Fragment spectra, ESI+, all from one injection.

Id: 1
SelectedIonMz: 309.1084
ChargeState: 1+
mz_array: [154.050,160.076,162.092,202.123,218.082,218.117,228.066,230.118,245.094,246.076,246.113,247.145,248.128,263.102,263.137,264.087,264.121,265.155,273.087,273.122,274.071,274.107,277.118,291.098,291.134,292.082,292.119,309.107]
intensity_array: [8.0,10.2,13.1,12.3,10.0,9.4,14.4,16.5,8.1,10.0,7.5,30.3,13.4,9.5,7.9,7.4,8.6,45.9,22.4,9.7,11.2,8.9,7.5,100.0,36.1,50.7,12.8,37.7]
label: ["C7H8NO3+","C10H10NO+","C10H12NO+","C13H16NO+","C12H12NO3+","C13H16NO2+","C13H10NO3+",null,null,"C13H12NO4+",null,null,null,"C13H15N2O4+",null,"C13H14NO5+",null,null,"C14H13N2O4+",null,"C14H12NO5+",null,null,"C14H15N2O5+",null,"C14H14NO6+",null,"C14H17N2O6+ precursor"]
Assignment: Tentative composition C14H17N2O6+. Estimated probability 0.52. It comes off at 3.0 min.

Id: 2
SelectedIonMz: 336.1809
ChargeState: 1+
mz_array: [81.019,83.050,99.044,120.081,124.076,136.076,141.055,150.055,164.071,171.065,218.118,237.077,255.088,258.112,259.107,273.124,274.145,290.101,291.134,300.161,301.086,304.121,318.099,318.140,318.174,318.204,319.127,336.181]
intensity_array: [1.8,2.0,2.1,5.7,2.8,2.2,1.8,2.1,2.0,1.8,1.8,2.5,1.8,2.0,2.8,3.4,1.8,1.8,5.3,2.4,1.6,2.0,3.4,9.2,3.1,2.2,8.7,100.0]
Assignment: Tentative composition C18H26NO5+. It comes off at 2.9 min.

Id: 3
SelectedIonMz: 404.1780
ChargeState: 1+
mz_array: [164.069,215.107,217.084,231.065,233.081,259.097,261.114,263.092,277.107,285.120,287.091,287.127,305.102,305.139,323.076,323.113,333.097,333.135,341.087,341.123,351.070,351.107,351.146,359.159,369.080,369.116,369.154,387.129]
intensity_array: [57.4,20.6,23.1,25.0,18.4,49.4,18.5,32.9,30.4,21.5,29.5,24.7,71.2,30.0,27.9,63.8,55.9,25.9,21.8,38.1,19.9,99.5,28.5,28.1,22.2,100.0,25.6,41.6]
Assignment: Likely metal adduct ion. Estimated probability 0.65. It comes off at 2.9 min.

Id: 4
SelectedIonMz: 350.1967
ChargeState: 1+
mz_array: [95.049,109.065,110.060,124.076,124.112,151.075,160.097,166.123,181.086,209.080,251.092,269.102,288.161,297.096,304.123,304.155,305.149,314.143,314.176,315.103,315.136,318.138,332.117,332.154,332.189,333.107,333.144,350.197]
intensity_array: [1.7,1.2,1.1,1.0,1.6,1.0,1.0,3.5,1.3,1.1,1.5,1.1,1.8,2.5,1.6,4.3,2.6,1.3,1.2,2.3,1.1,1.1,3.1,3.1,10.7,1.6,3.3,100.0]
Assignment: Tentative composition C19H28NO5+. This scan alone may not settle the call. It comes off at 2.9 min.

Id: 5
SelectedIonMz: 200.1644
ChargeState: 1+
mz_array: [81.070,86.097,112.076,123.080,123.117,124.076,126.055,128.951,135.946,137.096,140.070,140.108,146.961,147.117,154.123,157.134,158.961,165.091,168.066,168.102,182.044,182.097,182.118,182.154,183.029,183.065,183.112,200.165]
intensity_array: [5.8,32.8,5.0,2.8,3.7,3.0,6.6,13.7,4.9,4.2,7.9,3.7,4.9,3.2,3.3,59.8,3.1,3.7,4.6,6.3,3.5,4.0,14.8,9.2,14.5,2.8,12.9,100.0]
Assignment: Tentative composition C11H22NO2+. May be an in-source fragment. It comes off at 3.2 min.

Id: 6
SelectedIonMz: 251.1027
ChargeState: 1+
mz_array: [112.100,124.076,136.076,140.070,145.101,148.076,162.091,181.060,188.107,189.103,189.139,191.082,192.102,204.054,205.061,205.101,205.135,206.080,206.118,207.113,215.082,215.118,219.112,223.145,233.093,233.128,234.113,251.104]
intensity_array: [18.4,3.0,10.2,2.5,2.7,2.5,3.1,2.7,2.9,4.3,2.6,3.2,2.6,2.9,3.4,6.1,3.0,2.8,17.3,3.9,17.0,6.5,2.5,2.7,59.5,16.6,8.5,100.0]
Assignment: Tentative composition C12H15N2O4+. It comes off at 2.8 min.

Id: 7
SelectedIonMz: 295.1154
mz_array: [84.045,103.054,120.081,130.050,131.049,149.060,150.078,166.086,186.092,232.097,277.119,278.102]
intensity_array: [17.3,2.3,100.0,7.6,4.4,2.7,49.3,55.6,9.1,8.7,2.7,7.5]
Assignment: Low-mass fragments fit 166.086 C9H12NO2+, 150.078 C6H8N5+, 130.050 C5H8NO3+, 120.081 C8H10N+, 84.045 C4H6NO+. Tentative formulas, best first: C11H15N6O4+, score 0.10. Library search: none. It comes off at 3.0 min.

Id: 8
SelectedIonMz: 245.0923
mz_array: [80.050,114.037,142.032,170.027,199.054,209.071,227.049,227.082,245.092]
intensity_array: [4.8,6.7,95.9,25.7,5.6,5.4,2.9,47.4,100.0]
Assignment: Tentative composition C13H13N2O3+. This scan alone may not settle the call. It comes off at 2.6 min.

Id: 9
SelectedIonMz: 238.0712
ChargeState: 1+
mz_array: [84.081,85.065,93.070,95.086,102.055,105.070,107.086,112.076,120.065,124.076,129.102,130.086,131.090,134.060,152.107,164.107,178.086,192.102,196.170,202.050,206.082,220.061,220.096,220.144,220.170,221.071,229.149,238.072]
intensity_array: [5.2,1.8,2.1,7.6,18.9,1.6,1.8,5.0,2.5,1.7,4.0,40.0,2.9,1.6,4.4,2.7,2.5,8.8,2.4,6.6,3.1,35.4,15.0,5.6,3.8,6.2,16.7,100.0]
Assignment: Likely formula C11H11NO5 ([M+H]+, ion C11H12NO5+). It comes off at 3.1 min.

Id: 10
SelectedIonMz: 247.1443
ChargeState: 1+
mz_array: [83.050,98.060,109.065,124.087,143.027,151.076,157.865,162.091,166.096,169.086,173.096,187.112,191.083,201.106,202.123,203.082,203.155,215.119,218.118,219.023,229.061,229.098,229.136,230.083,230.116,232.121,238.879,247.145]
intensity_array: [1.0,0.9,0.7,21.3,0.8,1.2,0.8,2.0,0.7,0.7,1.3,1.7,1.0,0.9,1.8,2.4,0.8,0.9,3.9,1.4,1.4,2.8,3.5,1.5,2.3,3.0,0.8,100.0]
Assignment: Ion formula C14H19N2O2+; adduct and structure open. This scan alone may not settle the call. It comes off at 3.3 min.

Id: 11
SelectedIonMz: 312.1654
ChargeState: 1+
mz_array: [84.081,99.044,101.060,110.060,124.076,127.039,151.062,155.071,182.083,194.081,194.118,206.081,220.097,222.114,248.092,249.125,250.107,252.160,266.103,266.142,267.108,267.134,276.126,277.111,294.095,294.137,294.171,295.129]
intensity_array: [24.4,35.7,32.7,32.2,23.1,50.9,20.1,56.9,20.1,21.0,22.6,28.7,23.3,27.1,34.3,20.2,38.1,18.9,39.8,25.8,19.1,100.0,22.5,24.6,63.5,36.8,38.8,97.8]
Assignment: Low-mass fragments fit 151.062 C6H7N4O+, 110.060 C6H8NO+, 101.060 C5H9O2+, 99.044 C5H7O2+, 84.081 C5H10N+. No formula scored well. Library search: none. It comes off at 2.5 min.

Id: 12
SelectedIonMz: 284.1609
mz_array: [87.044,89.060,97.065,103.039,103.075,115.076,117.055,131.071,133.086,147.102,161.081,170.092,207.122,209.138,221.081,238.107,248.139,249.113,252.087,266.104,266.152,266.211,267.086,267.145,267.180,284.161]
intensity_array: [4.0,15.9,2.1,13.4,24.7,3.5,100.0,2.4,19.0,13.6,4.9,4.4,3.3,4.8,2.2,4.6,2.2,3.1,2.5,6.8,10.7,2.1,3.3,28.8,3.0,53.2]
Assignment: Low-mass fragments fit 147.102 C7H15O3+, 133.086 C6H13O3+, 117.055 C5H9O3+, 103.075 C5H11O2+, 103.039 C4H7O3+, 89.060 C4H9O2+. No formula scored well. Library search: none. It comes off at 3.3 min.

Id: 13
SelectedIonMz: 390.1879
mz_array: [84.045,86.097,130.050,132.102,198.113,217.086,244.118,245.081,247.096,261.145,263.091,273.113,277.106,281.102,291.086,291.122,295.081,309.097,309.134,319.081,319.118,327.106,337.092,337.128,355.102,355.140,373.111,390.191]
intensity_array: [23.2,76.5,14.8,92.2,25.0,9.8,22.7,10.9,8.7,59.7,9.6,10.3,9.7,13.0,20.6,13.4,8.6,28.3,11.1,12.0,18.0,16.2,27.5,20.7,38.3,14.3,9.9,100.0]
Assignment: Mass differences fit C5H7NO3 to 261.145. Low-mass fragments fit 132.102 C6H14NO2+, 130.050 C5H8NO3+, 86.097 C5H12N+, 84.045 C4H6NO+. No formula scored well. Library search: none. It comes off at 3.0 min.

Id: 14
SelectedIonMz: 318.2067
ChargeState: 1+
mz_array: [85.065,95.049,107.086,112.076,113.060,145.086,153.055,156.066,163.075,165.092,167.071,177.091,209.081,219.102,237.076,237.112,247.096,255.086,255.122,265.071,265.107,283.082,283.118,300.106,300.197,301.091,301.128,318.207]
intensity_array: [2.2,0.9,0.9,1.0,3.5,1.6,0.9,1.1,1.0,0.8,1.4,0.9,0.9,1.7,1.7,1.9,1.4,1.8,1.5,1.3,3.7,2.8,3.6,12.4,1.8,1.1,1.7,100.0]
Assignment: Tentative composition C19H28NO3+. It comes off at 3.2 min.

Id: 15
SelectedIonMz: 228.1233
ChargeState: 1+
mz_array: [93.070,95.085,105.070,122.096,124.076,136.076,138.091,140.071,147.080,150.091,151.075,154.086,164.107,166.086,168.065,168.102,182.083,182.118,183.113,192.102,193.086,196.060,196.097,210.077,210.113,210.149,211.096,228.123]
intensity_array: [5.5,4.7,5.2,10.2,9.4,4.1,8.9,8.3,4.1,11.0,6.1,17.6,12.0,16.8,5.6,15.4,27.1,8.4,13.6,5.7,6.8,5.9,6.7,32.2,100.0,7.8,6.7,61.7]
label: ["C7H9+","C7H11+","C8H9+","C8H12N+","C7H10NO+","C8H10NO+","C8H12NO+","C7H10NO2+",null,"C9H12NO+","C9H11O2+","C8H12NO2+","C10H14NO+","C9H12NO2+",null,"C9H14NO2+",null,"C10H16NO2+",null,"C11H14NO2+","C11H13O3+",null,"C10H14NO3+",null,"C11H16NO3+",null,"C11H15O4+","C11H18NO4+ precursor"]
Assignment: Likely formula C11H17NO4 ([M+H]+, ion C11H18NO4+). Estimated probability 0.71. It comes off at 2.9 min.

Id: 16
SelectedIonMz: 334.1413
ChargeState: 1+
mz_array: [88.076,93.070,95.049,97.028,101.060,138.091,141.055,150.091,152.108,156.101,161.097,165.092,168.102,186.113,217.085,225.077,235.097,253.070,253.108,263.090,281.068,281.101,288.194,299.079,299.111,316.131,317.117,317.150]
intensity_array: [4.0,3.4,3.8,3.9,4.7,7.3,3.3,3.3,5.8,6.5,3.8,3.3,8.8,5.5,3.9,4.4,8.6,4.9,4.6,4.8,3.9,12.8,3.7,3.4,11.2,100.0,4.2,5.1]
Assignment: Mass differences fit H2O to 316.131. Low-mass fragments fit 168.102 C9H14NO2+, 138.091 C8H12NO+. Tentative formulas, best first: C19H21NNaO3+, score 0.10. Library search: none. It comes off at 2.8 min.

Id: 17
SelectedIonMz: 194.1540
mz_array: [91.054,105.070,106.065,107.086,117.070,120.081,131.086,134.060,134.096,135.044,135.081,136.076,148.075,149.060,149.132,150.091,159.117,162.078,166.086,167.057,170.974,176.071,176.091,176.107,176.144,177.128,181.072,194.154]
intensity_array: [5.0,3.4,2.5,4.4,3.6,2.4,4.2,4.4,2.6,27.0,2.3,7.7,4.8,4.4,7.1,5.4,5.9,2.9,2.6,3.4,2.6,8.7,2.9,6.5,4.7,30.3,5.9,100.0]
label: ["C7H7+","C8H9+","C7H8N+","C8H11+","C9H9+","C8H10N+","C10H11+",null,"C9H12N+",null,"C9H11O+","C8H10NO+",null,null,"C11H17+","C9H12NO+","C12H15+",null,null,null,null,null,null,null,"C12H18N+","C12H17O+",null,"C12H20NO+ precursor"]
Assignment: Likely formula C12H19NO ([M+H]+, ion C12H20NO+). Estimated probability 0.84. It comes off at 3.1 min.

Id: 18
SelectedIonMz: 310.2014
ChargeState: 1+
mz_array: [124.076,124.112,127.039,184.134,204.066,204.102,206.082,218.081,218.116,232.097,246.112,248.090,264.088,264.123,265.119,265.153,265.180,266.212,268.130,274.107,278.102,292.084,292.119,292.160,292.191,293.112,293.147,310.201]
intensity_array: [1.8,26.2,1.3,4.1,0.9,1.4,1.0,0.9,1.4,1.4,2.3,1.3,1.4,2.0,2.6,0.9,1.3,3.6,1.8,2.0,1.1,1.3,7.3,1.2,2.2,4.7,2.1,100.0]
label: ["C7H10NO+","C8H14N+","C6H7O3+","C10H18NO2+",null,null,null,null,null,null,null,null,null,null,null,null,"C16H25O3+","C16H28NO2+",null,null,null,null,null,null,"C17H26NO3+",null,null,"C17H28NO4+ precursor"]
Assignment: Likely formula C17H27NO4 ([M+H]+, ion C17H28NO4+). Estimated probability 0.70. It comes off at 2.7 min.

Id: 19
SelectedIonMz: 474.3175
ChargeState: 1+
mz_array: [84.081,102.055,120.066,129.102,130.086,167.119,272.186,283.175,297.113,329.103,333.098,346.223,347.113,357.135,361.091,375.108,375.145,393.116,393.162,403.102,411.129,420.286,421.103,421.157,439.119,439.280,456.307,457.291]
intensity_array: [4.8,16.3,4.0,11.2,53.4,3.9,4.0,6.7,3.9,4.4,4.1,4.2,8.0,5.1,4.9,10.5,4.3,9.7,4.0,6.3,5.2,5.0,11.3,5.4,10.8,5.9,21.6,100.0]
label: ["C5H10N+","C4H8NO2+","C4H10NO3+","C6H13N2O+","C6H12NO2+",null,"C14H26NO4+","C12H27O7+",null,null,null,"C17H32NO6+",null,null,null,null,null,null,null,null,null,"C23H38N3O4+",null,null,null,"C23H39N2O6+","C23H42N3O6+","C23H41N2O7+"]
Assignment: Tentative composition C23H44N3O7+. Estimated probability 0.72. It comes off at 3.2 min.

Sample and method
Source given for the study: Ocean Environmental Samples
Mass spectrometer: Q Exactive
Method: Q Exactive LC-MS
Dataset: 220420 PlumesBlooms EnvMetabOrbi
Keywords: Ocean
